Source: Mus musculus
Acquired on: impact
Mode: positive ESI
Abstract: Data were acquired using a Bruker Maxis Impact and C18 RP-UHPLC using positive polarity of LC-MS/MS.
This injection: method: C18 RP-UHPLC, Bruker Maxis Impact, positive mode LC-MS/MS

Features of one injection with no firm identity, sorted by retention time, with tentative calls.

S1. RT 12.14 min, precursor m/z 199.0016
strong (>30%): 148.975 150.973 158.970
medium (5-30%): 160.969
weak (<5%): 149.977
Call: Reads as inorganic or metal-containing ion. Confidence 0.80.

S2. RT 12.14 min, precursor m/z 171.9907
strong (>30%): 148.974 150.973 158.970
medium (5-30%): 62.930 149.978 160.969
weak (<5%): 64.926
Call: Reads as inorganic or metal-containing ion. Confidence 0.80.

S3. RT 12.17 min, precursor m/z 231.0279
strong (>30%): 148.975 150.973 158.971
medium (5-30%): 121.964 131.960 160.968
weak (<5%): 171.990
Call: Reads as inorganic or metal-containing ion. Confidence 0.80.

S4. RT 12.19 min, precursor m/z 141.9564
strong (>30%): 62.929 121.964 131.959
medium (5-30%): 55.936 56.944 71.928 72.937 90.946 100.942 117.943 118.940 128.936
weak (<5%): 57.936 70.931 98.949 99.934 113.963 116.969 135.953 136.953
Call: Reads as inorganic or metal-containing ion. Confidence 0.80.

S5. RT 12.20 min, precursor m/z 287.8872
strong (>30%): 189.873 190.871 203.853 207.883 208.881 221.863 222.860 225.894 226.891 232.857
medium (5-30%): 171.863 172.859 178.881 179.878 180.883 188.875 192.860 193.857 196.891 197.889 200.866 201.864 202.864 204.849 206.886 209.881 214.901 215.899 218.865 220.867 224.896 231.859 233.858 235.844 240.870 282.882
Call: Best ion formula, uncertain: C5H4BrN3NaOS2+.

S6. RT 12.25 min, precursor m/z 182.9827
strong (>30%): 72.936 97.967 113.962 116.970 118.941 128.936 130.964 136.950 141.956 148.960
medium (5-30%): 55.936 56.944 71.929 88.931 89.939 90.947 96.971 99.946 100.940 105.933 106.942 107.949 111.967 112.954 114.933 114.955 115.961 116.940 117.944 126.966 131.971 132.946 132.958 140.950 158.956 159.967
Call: Reads as inorganic or metal-containing ion. Confidence 0.80.

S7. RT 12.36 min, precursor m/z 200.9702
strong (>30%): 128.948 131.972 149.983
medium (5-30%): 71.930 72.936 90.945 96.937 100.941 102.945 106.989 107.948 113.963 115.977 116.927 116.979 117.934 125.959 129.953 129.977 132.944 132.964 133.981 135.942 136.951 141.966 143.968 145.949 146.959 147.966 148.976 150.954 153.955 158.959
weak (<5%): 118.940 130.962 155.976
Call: Reads as inorganic or metal-containing ion. Confidence 0.80.

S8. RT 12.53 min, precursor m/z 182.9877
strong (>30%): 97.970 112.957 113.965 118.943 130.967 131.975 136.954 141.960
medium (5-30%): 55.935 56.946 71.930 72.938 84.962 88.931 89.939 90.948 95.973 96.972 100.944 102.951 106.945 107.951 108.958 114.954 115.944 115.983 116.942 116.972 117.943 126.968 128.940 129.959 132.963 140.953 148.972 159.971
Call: Reads as inorganic or metal-containing ion. Confidence 0.80.
